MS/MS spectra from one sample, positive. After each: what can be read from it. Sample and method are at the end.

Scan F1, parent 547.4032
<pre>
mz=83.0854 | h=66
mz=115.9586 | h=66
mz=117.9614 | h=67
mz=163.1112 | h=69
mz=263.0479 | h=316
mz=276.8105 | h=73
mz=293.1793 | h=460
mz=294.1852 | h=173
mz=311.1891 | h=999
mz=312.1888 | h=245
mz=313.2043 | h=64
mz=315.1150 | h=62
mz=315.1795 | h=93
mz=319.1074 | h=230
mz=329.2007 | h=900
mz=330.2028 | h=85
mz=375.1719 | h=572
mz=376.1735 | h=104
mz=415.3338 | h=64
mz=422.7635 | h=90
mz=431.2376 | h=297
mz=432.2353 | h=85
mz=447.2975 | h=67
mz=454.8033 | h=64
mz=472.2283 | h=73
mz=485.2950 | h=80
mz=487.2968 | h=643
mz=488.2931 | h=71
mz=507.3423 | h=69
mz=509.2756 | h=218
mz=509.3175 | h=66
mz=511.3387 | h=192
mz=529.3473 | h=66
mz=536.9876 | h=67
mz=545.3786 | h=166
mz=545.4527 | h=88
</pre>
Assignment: By mass alone: 163.1112 C11H15O+, 83.0854 C6H11+. No confident formula. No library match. RT = 559 s

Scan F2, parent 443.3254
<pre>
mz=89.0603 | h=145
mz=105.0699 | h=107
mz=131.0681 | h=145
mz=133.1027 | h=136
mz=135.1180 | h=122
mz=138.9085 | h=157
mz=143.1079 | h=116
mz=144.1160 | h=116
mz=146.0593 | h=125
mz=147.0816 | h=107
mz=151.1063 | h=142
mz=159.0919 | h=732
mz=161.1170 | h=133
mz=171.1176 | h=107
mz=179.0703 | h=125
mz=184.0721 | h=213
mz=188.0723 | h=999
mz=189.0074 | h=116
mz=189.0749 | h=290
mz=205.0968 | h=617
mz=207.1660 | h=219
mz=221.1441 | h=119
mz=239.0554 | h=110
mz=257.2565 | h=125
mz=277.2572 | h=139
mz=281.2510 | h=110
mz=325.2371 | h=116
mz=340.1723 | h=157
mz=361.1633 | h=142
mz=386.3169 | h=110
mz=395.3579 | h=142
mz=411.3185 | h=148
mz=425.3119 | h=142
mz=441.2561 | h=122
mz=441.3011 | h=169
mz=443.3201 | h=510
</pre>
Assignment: By mass alone: 161.1170 C8H17O3+, 159.0919 C10H11N2+, 105.0699 C8H9+. No confident formula. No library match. RT = 583 s

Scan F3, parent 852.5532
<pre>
mz=86.0957 | h=42 | ann=C5H12N+
mz=124.9996 | h=43 | ann=C2H6O4P+
mz=146.9816 | h=120
mz=166.0650 | h=26
mz=184.0732 | h=999 | ann=C5H15NO4P+
mz=185.0761 | h=57
mz=227.9228 | h=25
mz=319.9388 | h=27
mz=430.4826 | h=30
mz=542.4791 | h=24
mz=543.4996 | h=20
mz=665.5072 | h=34
mz=666.4921 | h=31
mz=669.4841 | h=70 | ann=C38H70O7P+ (C12H9NO lost)
mz=670.4921 | h=57
mz=675.9827 | h=55
mz=793.4685 | h=40
mz=794.4622 | h=20
mz=807.9990 | h=315
mz=810.0167 | h=26
mz=832.5803 | h=84
mz=833.5943 | h=25
mz=834.6002 | h=117
mz=835.5893 | h=45
mz=836.5728 | h=24
mz=848.5710 | h=43
mz=848.6515 | h=26
mz=849.5853 | h=24
mz=849.6531 | h=38
mz=850.0461 | h=81
mz=850.5740 | h=40
mz=850.6584 | h=62
mz=851.0428 | h=25
mz=852.5537 | h=224 | ann=C50H79NO8P+ (precursor)
</pre>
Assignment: Tentatively the lipid PC 42:10;O (C50H80NO9P, [M+H-H2O]+). (p = 0.56). RT = 747 s

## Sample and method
Organism or sample type: Homo sapiens
Instrument: maXis 4G
Preparation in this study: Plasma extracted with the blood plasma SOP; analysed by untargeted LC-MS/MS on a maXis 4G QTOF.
Material: blood plasma
Clinical group: liver cirrhosis
Study: Nobel twin study blood plasma
